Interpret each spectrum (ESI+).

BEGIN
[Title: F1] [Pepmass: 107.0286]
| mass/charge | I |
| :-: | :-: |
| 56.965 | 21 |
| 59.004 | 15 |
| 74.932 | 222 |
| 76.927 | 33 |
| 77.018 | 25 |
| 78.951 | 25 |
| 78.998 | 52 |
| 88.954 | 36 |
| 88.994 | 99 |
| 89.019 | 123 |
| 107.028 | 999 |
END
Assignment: Mass differences fit C2H4 to 78.998, CH2O to 77.018. RT = 161 s

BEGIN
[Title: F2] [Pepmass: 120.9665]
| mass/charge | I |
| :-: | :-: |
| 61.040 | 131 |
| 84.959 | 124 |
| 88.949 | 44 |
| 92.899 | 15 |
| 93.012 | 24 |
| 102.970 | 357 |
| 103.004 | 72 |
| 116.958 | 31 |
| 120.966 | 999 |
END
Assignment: Likely inorganic or metal-containing ion. Confidence 0.80. RT = 140 s

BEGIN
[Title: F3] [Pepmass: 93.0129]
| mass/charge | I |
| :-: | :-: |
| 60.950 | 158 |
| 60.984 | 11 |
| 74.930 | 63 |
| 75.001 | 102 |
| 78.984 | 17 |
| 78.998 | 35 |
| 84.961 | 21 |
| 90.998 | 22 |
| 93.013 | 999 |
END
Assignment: Likely inorganic or metal-containing ion. This scan alone may not settle the call. Confidence 0.65. RT = 160 s

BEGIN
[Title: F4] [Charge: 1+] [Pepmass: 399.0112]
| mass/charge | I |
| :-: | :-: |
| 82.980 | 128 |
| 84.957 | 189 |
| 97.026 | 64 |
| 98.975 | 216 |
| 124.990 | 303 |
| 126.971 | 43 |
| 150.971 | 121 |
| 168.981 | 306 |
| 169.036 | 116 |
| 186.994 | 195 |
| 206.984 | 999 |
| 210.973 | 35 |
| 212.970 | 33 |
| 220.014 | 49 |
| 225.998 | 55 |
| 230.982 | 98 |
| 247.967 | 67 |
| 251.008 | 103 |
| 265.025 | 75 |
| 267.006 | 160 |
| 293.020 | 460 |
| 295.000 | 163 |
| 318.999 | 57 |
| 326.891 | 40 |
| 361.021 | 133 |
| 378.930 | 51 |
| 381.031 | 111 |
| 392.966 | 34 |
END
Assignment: Formula candidates: C9H13N4O10P2+ (86% of fragment height). If right, neutral C9H12N4O10P2, [M+H]+. Assuming C9H13N4O10P2+: fragment formulas: 293.020 C7H11N4O5P2+, 267.006 C5H9N4O5P2+, 265.025 C6H11N4O4P2+, 230.982 C4H9O7P2+, 169.036 C5H5N4O3+, 150.971 C3H5O3P2+, 126.971 CH5O3P2+. RT = 143 s

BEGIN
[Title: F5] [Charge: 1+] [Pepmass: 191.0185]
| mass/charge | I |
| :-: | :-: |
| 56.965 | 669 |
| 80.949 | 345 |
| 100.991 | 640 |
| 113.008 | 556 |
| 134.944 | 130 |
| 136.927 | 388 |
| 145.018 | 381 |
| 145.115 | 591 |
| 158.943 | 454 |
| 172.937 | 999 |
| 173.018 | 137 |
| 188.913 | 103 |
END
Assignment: Ion formula probably C6H7O7+. This scan alone may not settle the call. Much of the strong signal is not assigned to this ion. RT = 142 s

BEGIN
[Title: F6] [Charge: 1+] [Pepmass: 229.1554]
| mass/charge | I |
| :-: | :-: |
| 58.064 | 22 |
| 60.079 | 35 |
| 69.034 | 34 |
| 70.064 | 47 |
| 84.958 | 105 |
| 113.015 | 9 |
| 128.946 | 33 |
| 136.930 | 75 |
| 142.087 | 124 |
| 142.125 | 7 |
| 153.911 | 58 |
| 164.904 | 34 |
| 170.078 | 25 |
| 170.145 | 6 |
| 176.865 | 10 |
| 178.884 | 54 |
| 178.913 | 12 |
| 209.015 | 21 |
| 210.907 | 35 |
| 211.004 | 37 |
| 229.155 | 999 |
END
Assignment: Ion formula probably C11H21N2O3+. This spectrum alone may not be enough to confirm it. RT = 156 s

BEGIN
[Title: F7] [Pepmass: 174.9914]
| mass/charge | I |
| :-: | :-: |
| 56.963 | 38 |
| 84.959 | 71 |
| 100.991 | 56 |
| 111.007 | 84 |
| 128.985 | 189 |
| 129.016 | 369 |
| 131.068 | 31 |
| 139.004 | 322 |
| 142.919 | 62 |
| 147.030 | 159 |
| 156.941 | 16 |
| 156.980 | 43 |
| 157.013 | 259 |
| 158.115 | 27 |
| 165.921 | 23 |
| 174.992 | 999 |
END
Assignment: Mass differences fit H2O to 156.980, CH2O2 to 128.985, C2H2O3 to 100.991. RT = 150 s

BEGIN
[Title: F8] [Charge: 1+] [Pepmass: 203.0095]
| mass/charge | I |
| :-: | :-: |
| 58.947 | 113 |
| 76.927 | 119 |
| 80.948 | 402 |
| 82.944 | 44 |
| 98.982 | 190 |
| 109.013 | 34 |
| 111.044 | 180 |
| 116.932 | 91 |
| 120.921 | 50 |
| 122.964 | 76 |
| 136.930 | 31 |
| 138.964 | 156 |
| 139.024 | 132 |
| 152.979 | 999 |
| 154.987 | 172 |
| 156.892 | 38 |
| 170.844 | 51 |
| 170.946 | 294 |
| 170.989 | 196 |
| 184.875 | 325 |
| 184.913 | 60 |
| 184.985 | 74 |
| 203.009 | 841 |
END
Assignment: Likely inorganic or metal-containing ion. Confidence 0.65. RT = 161 s

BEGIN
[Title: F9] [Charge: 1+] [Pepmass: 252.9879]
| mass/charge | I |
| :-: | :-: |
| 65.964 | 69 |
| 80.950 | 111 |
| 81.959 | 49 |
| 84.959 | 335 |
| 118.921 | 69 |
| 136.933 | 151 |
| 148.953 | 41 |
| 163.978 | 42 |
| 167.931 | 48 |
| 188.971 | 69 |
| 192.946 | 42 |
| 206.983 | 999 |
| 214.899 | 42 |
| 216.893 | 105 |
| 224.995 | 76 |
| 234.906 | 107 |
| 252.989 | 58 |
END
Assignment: Likely inorganic or metal-containing ion. Confidence 0.80. RT = 142 s

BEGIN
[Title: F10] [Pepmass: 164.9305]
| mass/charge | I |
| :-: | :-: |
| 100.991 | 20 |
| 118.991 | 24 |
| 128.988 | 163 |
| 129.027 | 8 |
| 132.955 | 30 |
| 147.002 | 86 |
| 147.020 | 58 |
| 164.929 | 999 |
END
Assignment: Likely inorganic or metal-containing ion. Confidence 0.80. RT = 129 s

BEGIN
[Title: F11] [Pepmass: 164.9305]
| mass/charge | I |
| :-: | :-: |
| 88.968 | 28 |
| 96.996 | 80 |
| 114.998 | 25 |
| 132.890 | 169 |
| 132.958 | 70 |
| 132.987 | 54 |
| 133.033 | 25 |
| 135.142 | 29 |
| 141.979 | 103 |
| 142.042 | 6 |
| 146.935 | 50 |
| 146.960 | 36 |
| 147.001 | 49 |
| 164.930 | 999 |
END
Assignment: Likely inorganic or metal-containing ion. Confidence 0.65. RT = 162 s

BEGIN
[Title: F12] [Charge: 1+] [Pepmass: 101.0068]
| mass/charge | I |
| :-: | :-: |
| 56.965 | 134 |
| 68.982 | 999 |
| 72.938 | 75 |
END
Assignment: Likely inorganic or metal-containing ion. Confidence 0.80. RT = 134 s

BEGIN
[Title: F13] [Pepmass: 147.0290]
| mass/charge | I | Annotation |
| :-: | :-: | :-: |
| 74.953 | 33 |  |
| 84.043 | 35 |  |
| 84.961 | 57 |  |
| 101.006 | 31 |  |
| 104.071 | 101 |  |
| 104.975 | 46 |  |
| 114.987 | 114 |  |
| 128.986 | 68 |  |
| 129.018 | 999 | C5H5O4+ (loss of H2O) |
| 147.029 | 585 | precursor |
END
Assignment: [M+H]+ of C5H6O5, probably Acetonedicarboxylic acid, O=C(O)CC(=O)CC(=O)O. This scan alone may not settle the call. Confidence 0.70. RT = 140 s.
Structure candidates for C5H6O5 [M+H]+, most likely first: Acetonedicarboxylic acid, O=C(O)CC(=O)CC(=O)O 70%; not listed 30%

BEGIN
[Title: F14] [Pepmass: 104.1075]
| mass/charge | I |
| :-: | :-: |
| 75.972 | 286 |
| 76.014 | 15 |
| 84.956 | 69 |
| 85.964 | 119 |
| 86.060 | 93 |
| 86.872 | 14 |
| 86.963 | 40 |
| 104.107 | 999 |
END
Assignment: Ion formula probably C5H14NO+. RT = 151 s

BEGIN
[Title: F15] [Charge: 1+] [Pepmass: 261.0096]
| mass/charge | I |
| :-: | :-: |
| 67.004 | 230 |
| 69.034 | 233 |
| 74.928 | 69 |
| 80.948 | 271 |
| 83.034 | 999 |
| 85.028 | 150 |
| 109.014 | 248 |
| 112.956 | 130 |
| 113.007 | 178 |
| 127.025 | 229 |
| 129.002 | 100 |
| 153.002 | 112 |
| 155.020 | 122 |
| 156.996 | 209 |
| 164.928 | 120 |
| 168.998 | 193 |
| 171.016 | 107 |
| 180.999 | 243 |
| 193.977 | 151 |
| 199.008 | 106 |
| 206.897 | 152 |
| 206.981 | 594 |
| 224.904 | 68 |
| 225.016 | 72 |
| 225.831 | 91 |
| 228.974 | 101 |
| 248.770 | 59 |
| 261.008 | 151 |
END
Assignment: Unknown. RT = 148 s

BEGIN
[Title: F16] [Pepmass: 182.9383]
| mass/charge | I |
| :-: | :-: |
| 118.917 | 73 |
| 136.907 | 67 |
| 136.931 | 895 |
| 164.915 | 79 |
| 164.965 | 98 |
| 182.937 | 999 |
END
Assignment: Likely inorganic or metal-containing ion. Confidence 0.80. RT = 136 s

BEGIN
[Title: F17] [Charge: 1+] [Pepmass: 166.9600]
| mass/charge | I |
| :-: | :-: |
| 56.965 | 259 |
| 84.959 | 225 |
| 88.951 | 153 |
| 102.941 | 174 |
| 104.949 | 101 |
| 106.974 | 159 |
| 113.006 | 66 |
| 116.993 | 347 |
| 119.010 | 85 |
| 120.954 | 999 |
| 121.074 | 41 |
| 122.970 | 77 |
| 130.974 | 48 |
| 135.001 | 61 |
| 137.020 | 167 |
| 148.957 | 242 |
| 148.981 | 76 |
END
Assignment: Likely inorganic or metal-containing ion. Confidence 0.80. RT = 129 s

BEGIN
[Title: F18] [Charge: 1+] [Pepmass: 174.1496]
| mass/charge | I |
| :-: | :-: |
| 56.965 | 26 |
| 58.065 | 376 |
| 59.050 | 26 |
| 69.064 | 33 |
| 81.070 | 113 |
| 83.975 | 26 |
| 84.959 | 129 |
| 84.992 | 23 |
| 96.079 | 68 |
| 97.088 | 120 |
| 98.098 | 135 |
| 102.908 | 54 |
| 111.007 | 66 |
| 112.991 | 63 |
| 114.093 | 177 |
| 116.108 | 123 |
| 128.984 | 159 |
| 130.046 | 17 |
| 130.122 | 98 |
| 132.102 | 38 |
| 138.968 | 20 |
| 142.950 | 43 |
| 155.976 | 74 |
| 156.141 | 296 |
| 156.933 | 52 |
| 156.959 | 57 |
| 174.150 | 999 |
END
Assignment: Composition C9H20NO2+; not identified further. RT = 162 s

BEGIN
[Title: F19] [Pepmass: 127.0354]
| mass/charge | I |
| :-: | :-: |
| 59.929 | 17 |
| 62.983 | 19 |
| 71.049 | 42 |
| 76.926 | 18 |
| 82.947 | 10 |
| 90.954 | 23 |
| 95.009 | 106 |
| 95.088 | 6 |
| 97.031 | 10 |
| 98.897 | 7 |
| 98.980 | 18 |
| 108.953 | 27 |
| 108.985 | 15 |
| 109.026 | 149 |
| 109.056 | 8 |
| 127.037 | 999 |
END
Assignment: Reads as magnesium adduct ion (MgC3H7N2O2+). This scan alone may not settle the call. Confidence 0.67. RT = 151 s

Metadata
Organism or sample type: Mus musculus
MS platform: 6545 Q-TOF LC/MS
Extract: chloroform-methanol-water (1:3:1)
Treatment: IL-4 engineered extracellular vesicles
Health: ARDS (acute respiratory distress syndrome)
Material: bronchoalveolar lavage fluid
Latitude and longitude as deposited: 40.00 N, 83.02 W
Data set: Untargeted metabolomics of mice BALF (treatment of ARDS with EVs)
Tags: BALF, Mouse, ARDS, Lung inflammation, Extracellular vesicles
